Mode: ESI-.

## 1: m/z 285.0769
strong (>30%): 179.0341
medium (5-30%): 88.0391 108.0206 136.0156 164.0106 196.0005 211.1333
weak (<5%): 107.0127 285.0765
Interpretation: Composition C16H13O5-; not identified further. CE 27.5.

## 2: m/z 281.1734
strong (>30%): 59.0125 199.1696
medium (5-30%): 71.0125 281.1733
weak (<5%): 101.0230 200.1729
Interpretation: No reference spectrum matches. Formula: undetermined. CE 27.5.

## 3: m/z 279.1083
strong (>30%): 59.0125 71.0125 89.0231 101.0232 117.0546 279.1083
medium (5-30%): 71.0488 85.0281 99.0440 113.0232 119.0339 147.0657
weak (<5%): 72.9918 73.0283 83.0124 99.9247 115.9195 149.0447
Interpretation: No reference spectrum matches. Formula: undetermined. Losses from the precursor: C5H8O4 to 147.0657, C6H10O5 to 117.0546, C6H12O6 to 99.0440. CE 27.5.

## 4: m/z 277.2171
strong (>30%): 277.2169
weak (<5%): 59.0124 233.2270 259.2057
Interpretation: Composition C18H29O2-; not identified further. CE 27.5.

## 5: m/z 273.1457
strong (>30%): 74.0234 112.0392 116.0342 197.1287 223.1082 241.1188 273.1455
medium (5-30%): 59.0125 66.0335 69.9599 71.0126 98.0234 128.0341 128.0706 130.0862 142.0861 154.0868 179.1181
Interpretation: Ion C12H21N2O5-, likely [M-H]- of C12H22N2O5; structure open. CE 27.5.

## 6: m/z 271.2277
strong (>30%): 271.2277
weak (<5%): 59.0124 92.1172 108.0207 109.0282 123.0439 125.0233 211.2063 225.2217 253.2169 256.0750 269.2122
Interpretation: Best ion formula, uncertain: C16H31O3-. This spectrum alone may not be enough to confirm it. CE 27.5.

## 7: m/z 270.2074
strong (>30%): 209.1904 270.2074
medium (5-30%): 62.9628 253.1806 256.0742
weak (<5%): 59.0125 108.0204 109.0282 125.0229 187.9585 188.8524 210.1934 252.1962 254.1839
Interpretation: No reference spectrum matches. Formula: undetermined. Losses from the precursor: NH3 to 253.1806, H2O to 252.1962. CE 27.5.

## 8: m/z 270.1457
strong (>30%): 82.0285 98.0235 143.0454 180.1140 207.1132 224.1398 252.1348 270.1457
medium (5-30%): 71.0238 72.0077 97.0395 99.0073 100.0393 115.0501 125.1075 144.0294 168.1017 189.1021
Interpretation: Main product ions: 252.1348 C12H18N3O3-, 207.1132 C11H15N2O2-, 180.1140 C9H14N3O-. Best ion formula, uncertain: C12H20N3O4-. CE 27.5.

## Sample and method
Study organism: Hemerocallis fulva
Mass spectrometer: Q Exactive
Dataset: Reference metabolome of Hemerocallis fulva, several tissues, redundant spectra removed
